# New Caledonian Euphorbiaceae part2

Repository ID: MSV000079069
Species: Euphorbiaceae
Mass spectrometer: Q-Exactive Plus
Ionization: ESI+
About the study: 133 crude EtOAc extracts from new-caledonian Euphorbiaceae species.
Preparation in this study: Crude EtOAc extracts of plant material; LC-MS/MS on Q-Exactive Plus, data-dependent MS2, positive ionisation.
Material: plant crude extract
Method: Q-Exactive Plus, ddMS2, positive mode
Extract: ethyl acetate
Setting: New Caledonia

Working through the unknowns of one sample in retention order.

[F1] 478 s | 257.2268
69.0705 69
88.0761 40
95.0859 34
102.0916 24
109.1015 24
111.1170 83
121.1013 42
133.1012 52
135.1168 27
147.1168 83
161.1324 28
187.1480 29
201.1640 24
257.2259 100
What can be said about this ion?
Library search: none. No confident formula. Fragments with one fitting formula: 161.1324 C12H17+, 147.1168 C11H15+, 135.1168 C10H15+, 133.1012 C10H13+, 111.1170 C8H15+, 109.1015 C8H13+, 95.0859 C7H11+, 69.0705 C5H9+.

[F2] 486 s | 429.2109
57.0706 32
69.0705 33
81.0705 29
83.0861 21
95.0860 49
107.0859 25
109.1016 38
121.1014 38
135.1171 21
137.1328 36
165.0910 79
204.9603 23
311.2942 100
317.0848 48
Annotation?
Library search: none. No confident formula. Fragments with one fitting formula: 137.1328 C10H17+, 135.1171 C10H15+, 109.1016 C8H13+, 107.0859 C8H11+, 95.0860 C7H11+, 83.0861 C6H11+, 81.0705 C6H9+, 69.0705 C5H9+.

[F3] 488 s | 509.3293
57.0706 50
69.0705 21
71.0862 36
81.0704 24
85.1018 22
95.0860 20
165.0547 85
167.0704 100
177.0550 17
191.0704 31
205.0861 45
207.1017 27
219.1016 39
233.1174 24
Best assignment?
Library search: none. No confident formula. Fragments with one fitting formula: 95.0860 C7H11+, 85.1018 C6H13+, 81.0704 C6H9+.

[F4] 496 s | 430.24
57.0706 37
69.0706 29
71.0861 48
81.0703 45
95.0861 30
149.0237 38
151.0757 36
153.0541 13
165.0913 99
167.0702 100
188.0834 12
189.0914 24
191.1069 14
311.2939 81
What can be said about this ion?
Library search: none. No confident formula. Fragments with one fitting formula: 151.0757 C9H11O2+, 95.0861 C7H11+, 81.0703 C6H9+, 71.0861 C5H11+.

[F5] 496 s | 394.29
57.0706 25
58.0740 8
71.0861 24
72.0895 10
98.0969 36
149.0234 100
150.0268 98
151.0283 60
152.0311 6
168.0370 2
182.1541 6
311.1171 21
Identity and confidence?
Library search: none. No confident formula. Fragments with one fitting formula: 98.0969 C6H12N+, 71.0861 C5H11+.

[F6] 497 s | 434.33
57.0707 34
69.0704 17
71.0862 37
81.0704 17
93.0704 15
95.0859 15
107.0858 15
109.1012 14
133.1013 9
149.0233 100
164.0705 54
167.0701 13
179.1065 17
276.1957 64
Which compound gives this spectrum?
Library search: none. No confident formula. Fragments with one fitting formula: 133.1013 C10H13+, 109.1012 C8H13+, 107.0858 C8H11+, 95.0859 C7H11+, 93.0704 C7H9+, 81.0704 C6H9+, 71.0862 C5H11+, 69.0704 C5H9+.

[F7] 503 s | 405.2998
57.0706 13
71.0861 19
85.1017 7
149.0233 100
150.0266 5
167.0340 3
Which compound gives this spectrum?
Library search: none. No confident formula. Fragments with one fitting formula: 85.1017 C6H13+, 71.0861 C5H11+.

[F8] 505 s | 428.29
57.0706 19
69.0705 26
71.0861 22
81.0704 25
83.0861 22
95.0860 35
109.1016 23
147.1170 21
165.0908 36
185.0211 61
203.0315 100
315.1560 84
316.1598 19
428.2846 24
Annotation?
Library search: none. No confident formula. Fragments with one fitting formula: 147.1170 C11H15+, 109.1016 C8H13+, 95.0860 C7H11+, 83.0861 C6H11+, 81.0704 C6H9+, 71.0861 C5H11+, 69.0705 C5H9+.

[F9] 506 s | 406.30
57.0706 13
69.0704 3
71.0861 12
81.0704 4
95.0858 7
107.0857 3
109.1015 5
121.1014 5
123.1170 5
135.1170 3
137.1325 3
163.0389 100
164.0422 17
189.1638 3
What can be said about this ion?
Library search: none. No confident formula. Fragments with one fitting formula: 95.0858 C7H11+, 71.0861 C5H11+.

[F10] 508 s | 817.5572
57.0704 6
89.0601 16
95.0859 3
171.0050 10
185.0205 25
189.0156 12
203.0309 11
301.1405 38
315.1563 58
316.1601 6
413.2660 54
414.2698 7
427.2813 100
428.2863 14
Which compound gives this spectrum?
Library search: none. No confident formula. Fragments with one fitting formula: 89.0601 C4H9O2+, 57.0704 C4H9+. Commonly read as 89.0601 (polyethylene glycol unit), though other structures fit.

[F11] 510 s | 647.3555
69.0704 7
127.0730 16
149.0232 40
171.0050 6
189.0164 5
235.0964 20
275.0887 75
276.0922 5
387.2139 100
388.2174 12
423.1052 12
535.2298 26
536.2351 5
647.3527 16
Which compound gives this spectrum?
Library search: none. No confident formula. Fragments with one fitting formula: 149.0232 C8H5O3+, 69.0704 C5H9+. Commonly read as 149.0232 (phthalate), though other structures fit.

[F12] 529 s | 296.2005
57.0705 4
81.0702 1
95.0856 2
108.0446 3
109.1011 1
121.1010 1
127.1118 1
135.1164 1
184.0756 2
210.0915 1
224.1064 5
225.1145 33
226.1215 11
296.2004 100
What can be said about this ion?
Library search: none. No confident formula. Fragments with one fitting formula: 108.0446 C6H6NO+, 95.0856 C7H11+.

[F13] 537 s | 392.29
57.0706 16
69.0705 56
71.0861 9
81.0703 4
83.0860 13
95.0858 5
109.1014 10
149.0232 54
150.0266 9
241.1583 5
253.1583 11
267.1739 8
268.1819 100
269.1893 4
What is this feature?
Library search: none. No confident formula. Fragments with one fitting formula: 109.1014 C8H13+, 95.0858 C7H11+, 83.0860 C6H11+, 71.0861 C5H11+, 69.0705 C5H9+.

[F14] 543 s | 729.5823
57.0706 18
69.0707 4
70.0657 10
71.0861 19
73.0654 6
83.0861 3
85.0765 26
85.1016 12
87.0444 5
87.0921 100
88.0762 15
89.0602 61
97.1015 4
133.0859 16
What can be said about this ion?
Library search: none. No confident formula. Fragments with one fitting formula: 133.0859 C6H13O3+, 89.0602 C4H9O2+, 88.0762 C4H10NO+, 87.0921 C4H11N2+, 87.0444 C4H7O2+, 85.1016 C6H13+, 85.0765 C4H9N2+, 73.0654 C4H9O+, 71.0861 C5H11+, 70.0657 C4H8N+. Commonly read as 133.0859 (polyethylene glycol unit), 89.0602 (polyethylene glycol unit), though other structures fit.

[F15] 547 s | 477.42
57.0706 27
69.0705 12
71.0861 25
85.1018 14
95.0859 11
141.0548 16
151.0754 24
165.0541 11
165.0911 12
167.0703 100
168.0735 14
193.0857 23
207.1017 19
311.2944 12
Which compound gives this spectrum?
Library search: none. No confident formula. Fragments with one fitting formula: 141.0548 C7H9O3+, 95.0859 C7H11+, 85.1018 C6H13+, 71.0861 C5H11+, 69.0705 C5H9+.

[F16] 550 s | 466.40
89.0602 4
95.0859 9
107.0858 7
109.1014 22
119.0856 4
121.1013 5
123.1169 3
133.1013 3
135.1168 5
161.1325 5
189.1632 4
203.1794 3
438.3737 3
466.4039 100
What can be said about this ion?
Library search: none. No confident formula. Fragments with one fitting formula: 161.1325 C12H17+, 135.1168 C10H15+, 133.1013 C10H13+, 123.1169 C9H15+, 119.0856 C9H11+, 109.1014 C8H13+, 107.0858 C8H11+, 95.0859 C7H11+, 89.0602 C4H9O2+. Commonly read as 89.0602 (polyethylene glycol unit), though other structures fit.

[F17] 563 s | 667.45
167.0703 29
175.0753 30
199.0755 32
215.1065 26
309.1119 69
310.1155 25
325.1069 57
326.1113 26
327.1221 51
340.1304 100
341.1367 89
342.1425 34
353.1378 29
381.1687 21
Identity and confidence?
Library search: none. No confident formula.

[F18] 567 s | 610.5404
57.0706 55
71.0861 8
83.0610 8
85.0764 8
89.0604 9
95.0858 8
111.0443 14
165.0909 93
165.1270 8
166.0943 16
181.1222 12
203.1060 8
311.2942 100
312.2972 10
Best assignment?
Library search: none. No confident formula. Fragments with one fitting formula: 111.0443 C6H7O2+, 95.0858 C7H11+, 89.0604 C4H9O2+, 85.0764 C4H9N2+, 83.0610 C4H7N2+, 71.0861 C5H11+.

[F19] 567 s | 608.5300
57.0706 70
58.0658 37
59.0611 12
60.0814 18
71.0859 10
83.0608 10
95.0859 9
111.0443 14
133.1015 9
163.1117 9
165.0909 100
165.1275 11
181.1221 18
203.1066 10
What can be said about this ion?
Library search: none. No confident formula. Fragments with one fitting formula: 165.1275 C11H17O+, 163.1117 C11H15O+, 133.1015 C10H13+, 111.0443 C6H7O2+, 95.0859 C7H11+, 83.0608 C4H7N2+, 71.0859 C5H11+.

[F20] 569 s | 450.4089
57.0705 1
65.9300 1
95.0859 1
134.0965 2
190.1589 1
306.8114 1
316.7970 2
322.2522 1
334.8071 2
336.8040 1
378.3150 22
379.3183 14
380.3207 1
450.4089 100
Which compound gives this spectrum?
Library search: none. No confident formula. Fragments with one fitting formula: 134.0965 C9H12N+, 57.0705 C4H9+.

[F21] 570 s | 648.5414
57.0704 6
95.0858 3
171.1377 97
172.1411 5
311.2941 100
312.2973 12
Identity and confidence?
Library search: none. No confident formula. Fragments with one fitting formula: 57.0704 C4H9+.

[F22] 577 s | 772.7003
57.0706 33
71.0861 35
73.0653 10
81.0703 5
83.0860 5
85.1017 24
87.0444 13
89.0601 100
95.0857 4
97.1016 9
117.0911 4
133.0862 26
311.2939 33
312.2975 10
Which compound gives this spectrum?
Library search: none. No confident formula. Fragments with one fitting formula: 133.0862 C6H13O3+, 97.1016 C7H13+, 89.0601 C4H9O2+, 87.0444 C4H7O2+, 85.1017 C6H13+, 73.0653 C4H9O+, 71.0861 C5H11+. Commonly read as 133.0862 (polyethylene glycol unit), 89.0601 (polyethylene glycol unit), though other structures fit.

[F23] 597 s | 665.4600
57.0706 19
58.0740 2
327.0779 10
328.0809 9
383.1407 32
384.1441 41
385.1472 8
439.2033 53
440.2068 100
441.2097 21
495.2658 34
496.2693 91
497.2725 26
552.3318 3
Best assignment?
The ion is C42H64O4P+. The selected precursor is its M+2 isotope peak.

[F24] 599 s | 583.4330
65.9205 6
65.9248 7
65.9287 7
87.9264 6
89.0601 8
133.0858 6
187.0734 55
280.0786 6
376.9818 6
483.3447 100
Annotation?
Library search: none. No confident formula. Fragments with one fitting formula: 133.0858 C6H13O3+, 89.0601 C4H9O2+.

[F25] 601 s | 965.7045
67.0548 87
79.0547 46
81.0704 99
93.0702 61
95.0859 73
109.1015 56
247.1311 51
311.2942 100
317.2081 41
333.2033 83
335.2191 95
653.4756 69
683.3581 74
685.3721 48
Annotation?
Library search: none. No confident formula. Fragments with one fitting formula: 109.1015 C8H13+, 95.0859 C7H11+, 93.0702 C7H9+, 81.0704 C6H9+, 79.0547 C6H7+, 67.0548 C5H7+.

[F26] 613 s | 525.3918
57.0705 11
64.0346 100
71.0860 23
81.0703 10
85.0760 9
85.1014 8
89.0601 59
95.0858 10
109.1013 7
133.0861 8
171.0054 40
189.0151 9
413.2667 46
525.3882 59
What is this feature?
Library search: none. No confident formula. Fragments with one fitting formula: 133.0861 C6H13O3+, 109.1013 C8H13+, 95.0858 C7H11+, 89.0601 C4H9O2+, 85.1014 C6H13+, 85.0760 C4H9N2+, 81.0703 C6H9+, 71.0860 C5H11+. Commonly read as 89.0601 (polyethylene glycol unit), though other structures fit.

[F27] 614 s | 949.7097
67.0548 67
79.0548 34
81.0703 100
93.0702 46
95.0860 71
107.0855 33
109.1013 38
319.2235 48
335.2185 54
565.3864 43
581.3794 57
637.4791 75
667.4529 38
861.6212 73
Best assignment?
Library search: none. No confident formula. Fragments with one fitting formula: 109.1013 C8H13+, 107.0855 C8H11+, 95.0860 C7H11+, 93.0702 C7H9+, 81.0703 C6H9+, 79.0548 C6H7+, 67.0548 C5H7+.

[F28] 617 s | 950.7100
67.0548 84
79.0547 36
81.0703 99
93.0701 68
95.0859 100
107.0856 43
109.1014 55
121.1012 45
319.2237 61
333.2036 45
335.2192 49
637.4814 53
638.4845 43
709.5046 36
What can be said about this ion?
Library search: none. No confident formula. Fragments with one fitting formula: 109.1014 C8H13+, 107.0856 C8H11+, 95.0859 C7H11+, 93.0701 C7H9+, 81.0703 C6H9+, 79.0547 C6H7+, 67.0548 C5H7+.

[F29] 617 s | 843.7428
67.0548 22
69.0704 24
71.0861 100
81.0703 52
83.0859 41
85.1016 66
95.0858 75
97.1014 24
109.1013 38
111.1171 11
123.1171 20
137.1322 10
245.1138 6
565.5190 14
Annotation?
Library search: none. No confident formula. Fragments with one fitting formula: 137.1322 C10H17+, 123.1171 C9H15+, 111.1171 C8H15+, 109.1013 C8H13+, 97.1014 C7H13+, 95.0858 C7H11+, 85.1016 C6H13+, 83.0859 C6H11+, 81.0703 C6H9+, 71.0861 C5H11+, 69.0704 C5H9+, 67.0548 C5H7+.

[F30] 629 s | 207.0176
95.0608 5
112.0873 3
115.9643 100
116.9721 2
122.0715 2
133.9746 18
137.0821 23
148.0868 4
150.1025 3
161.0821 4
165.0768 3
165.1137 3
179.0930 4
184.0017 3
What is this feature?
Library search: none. No confident formula. Fragments with one fitting formula: 95.0608 C5H7N2+.

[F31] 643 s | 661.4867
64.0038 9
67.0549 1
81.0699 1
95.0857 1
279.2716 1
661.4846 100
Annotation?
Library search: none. No confident formula. Fragments with one fitting formula: 95.0857 C7H11+, 81.0699 C6H9+, 67.0549 C5H7+.
